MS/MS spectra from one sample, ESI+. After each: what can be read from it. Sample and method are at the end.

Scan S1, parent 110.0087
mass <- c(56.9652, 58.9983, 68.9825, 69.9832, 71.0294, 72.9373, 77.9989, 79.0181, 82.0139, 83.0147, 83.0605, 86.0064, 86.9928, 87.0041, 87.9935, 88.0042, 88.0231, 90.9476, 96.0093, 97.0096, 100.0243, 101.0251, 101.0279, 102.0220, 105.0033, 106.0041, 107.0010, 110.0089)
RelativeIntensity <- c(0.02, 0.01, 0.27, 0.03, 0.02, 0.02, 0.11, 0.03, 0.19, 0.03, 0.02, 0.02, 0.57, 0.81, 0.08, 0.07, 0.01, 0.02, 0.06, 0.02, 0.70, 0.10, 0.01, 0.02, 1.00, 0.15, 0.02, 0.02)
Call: Likely magnesium adduct ion: MgC3H4NO2+. Retention time: 0.3 min.

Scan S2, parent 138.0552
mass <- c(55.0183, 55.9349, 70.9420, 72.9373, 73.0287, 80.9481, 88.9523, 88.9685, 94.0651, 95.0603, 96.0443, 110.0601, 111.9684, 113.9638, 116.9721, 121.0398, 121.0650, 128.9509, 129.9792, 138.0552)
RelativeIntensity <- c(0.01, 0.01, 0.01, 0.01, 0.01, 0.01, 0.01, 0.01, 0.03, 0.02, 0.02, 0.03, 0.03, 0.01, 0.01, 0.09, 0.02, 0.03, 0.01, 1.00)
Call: Losses from the precursor: CO to 110.0601, C2H2O to 96.0443, CO2 to 94.0651. Tentative composition C7H8NO2+. Retention time: 0.3 min.

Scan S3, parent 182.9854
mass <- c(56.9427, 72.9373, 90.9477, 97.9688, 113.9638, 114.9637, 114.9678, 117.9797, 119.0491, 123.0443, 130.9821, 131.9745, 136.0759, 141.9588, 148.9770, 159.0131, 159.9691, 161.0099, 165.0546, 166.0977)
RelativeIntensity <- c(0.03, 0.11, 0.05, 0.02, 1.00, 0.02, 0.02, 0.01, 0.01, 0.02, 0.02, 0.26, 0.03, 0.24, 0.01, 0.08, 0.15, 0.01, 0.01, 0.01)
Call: Reads as inorganic or metal-containing ion. Retention time: 0.3 min.

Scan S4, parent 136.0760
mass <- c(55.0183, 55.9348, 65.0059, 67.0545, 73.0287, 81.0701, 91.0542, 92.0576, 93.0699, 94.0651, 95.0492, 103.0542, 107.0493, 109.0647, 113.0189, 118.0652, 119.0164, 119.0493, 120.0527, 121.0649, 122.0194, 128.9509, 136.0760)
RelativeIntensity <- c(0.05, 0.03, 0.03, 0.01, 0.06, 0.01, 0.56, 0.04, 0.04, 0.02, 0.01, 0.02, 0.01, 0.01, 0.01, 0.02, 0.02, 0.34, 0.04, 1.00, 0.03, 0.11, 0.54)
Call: Losses from the precursor: NH3 to 119.0493, CH3NO to 91.0542. Composition C8H10NO+; not identified further. May be an in-source fragment. Retention time: 0.3 min.

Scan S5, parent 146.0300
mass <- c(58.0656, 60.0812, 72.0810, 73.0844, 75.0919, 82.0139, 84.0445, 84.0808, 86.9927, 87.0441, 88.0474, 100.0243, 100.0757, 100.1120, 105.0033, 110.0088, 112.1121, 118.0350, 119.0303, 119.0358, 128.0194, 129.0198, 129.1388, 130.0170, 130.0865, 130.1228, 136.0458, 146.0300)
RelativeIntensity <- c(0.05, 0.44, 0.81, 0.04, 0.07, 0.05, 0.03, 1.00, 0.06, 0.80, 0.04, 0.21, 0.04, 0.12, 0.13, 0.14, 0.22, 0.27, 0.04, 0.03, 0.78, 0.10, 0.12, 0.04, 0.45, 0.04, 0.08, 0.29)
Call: Likely magnesium adduct ion: MgC3H8NO4+. A better scan would help confirm this. Retention time: 0.2 min.

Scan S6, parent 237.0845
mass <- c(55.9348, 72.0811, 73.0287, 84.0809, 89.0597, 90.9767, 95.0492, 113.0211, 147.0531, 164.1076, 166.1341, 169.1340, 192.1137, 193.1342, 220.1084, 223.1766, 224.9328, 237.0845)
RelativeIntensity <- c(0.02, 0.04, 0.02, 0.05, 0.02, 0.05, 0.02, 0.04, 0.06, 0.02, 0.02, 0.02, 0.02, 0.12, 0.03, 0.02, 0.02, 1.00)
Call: Composition C9H14N2NaO4+; not identified further. This ion alone may not settle the call. Retention time: 0.3 min.

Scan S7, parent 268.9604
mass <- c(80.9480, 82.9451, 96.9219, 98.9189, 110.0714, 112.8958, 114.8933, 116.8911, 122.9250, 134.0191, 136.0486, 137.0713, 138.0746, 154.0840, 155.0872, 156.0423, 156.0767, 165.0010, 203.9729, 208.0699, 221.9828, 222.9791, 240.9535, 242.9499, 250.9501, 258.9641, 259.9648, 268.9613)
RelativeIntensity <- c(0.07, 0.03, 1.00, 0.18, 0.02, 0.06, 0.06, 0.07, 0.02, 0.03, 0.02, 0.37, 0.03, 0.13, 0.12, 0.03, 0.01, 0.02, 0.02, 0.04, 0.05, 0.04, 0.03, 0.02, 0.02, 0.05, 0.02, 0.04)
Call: Reads as inorganic or metal-containing ion. Retention time: 0.2 min.

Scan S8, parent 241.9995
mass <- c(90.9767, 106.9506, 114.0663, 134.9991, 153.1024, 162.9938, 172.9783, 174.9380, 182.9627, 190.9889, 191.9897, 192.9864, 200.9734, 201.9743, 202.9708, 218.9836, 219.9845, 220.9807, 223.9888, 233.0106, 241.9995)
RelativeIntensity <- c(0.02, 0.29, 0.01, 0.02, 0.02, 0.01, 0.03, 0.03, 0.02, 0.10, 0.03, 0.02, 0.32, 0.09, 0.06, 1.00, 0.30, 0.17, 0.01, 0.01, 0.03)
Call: Reads as inorganic or metal-containing ion. Retention time: 0.2 min.

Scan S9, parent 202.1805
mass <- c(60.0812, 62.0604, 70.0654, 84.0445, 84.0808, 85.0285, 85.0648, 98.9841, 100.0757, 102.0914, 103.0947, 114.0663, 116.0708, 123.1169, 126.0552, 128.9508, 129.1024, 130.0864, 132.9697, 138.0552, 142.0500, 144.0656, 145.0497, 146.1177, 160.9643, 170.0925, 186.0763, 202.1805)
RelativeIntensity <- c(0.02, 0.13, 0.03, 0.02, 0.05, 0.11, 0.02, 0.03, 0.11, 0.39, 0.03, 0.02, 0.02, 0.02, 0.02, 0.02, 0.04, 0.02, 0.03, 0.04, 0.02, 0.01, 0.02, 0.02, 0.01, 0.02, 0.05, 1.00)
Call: [M+H]+ of C11H23NO2; a weak lead is 4-Hydroxy-1-(2-hydroxyethyl)-2,2,6,6-tetramethylpiperidine, CC1(C)CC(O)CC(C)(C)N1CCO or something close to it. Retention time: 0.3 min.
Candidates for C11H23NO2 [M+H]+, with the chance of each: 0.25 4-Hydroxy-1-(2-hydroxyethyl)-2,2,6,6-tetramethylpiperidine, CC1(C)CC(O)CC(C)(C)N1CCO | 0.75 none of these

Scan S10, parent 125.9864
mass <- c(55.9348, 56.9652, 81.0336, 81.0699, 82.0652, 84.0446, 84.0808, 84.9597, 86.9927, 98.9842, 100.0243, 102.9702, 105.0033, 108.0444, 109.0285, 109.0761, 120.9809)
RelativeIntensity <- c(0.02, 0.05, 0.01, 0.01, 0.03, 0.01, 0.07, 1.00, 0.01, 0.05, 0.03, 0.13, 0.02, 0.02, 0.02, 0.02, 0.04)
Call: Likely calcium adduct ion: CaC3H4NO2+. Retention time: 0.3 min.

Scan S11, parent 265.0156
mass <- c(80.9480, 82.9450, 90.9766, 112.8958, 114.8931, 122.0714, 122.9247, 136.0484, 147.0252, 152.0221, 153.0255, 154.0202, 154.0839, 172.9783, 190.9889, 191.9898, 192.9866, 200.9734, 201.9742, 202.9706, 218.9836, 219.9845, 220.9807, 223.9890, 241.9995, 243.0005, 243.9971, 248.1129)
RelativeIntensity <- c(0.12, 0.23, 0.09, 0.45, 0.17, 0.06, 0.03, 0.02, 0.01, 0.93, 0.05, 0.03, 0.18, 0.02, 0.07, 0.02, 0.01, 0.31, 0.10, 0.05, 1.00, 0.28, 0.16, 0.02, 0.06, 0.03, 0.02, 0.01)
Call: Reads as inorganic or metal-containing ion. Retention time: 0.2 min.

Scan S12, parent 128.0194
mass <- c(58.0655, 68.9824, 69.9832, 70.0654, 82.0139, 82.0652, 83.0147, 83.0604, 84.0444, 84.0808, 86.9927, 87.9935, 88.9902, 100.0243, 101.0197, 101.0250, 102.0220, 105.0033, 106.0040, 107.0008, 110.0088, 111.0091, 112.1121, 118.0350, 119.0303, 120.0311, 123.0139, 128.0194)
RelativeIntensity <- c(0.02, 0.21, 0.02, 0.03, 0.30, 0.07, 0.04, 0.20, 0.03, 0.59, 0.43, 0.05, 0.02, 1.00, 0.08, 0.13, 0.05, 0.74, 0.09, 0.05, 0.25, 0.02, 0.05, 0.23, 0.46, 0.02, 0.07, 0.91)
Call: Likely magnesium adduct ion: MgC3H6NO3+. Retention time: 0.2 min.

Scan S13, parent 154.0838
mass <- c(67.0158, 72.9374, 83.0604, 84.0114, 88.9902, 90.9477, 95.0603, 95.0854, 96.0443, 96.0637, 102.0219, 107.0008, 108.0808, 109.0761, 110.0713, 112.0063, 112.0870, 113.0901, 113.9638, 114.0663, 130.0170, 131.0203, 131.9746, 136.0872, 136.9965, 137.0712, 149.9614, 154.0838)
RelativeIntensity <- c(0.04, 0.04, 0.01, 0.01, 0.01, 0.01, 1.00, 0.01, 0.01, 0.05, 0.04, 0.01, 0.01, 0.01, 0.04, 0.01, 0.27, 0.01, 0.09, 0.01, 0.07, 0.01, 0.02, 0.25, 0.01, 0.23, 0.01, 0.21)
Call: Tentative composition C6H13NNaO2+. This ion alone may not settle the call. Some main peaks are unassigned, so the spectrum may be mixed. Retention time: 0.3 min.

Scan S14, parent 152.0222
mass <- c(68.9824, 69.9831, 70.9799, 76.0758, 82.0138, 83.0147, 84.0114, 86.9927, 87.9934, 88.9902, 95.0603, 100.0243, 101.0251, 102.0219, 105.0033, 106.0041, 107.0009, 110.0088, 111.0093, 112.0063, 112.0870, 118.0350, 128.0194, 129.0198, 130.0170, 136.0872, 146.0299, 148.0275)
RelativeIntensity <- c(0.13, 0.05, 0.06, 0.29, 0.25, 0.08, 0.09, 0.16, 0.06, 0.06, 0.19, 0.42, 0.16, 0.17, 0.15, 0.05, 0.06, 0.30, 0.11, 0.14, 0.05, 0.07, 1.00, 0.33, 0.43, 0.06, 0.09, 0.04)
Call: Tentative composition C4H7KN3O+. This ion alone may not settle the call. Some main peaks are unassigned, so the spectrum may be mixed. Retention time: 0.3 min.

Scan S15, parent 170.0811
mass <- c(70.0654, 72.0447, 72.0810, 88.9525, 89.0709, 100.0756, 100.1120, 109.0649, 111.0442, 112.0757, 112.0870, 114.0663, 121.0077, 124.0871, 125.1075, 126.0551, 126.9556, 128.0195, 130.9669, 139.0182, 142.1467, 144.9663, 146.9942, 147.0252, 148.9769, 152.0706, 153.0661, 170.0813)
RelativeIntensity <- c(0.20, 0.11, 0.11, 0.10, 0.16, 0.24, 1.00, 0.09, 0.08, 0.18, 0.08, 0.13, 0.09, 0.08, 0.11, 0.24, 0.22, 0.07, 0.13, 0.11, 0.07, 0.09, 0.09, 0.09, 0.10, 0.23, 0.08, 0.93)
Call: Losses from the precursor: H2O to 152.0706. C8H12NO3+; most likely C8H11NO3 as [M+H]+. No structure assigned. Retention time: 0.3 min.

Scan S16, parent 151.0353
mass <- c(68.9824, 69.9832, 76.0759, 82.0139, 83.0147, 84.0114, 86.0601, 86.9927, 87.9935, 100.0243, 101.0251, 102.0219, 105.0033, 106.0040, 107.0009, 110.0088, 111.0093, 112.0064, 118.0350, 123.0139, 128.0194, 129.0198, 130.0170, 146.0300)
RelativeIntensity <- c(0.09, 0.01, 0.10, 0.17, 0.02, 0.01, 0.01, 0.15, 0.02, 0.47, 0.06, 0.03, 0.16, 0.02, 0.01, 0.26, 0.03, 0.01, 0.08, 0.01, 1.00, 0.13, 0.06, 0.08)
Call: Likely magnesium adduct ion: MgC5H7N2O2+. Retention time: 0.3 min.

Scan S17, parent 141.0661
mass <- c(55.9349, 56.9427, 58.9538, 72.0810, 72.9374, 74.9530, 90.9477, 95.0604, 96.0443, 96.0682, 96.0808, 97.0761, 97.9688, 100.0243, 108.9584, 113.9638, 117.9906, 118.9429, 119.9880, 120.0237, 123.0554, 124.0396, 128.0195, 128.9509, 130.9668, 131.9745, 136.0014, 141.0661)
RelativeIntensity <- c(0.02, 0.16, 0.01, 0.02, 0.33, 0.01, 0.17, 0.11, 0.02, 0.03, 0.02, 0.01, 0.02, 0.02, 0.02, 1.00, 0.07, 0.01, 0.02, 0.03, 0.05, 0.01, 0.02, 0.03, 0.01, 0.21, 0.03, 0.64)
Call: Losses from the precursor: CH2O2 to 95.0604. Tentative composition C6H9N2O2+. Some main peaks are unassigned, so the spectrum may be mixed. Retention time: 0.3 min.

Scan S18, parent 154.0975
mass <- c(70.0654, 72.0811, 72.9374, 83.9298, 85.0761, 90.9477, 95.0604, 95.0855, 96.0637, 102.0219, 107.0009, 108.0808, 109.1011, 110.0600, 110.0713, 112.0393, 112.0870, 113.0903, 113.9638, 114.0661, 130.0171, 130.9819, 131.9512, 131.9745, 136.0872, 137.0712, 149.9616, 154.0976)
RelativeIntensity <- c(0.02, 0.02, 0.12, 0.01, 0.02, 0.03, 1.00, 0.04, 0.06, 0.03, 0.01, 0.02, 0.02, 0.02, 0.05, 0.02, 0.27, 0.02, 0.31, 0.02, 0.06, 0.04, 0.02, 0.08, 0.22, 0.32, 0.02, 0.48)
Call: Losses from the precursor: NH3 to 137.0712, H2O to 136.0872, C2H2O to 112.0870. [M+H]+ of C7H11N3O, probably N-Acetylhistamine, CC(=O)NCCc1c[nH]cn1. Retention time: 0.3 min.
Candidates for C7H11N3O [M+H]+, with the chance of each: 0.89 N-Acetylhistamine, CC(=O)NCCc1c[nH]cn1 | 0.11 none of these

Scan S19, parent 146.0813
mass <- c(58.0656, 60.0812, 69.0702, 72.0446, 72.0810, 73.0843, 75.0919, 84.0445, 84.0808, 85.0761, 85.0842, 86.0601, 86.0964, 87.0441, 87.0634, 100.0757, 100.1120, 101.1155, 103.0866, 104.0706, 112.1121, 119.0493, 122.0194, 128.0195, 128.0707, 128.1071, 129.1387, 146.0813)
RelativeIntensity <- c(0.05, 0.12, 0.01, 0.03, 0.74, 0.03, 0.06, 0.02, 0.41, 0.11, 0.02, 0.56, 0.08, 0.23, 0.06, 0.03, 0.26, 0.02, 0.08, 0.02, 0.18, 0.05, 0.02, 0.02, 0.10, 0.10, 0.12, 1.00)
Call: Losses from the precursor: H2O to 128.0707, C2H4O2 to 86.0601, C2H2O3 to 72.0810, C3H2O3 to 60.0812. C6H12NO3+; most likely C6H11NO3 as [M+H]+. No structure assigned. Retention time: 0.3 min.

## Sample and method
Source: Homo sapiens
MS platform: Q Exactive
Preparation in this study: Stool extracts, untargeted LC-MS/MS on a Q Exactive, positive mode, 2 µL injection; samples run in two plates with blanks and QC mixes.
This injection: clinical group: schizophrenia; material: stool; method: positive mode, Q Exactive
Dataset: Schizophrenia and aging study
Tags: Metabolomics, Stool, LC/MS
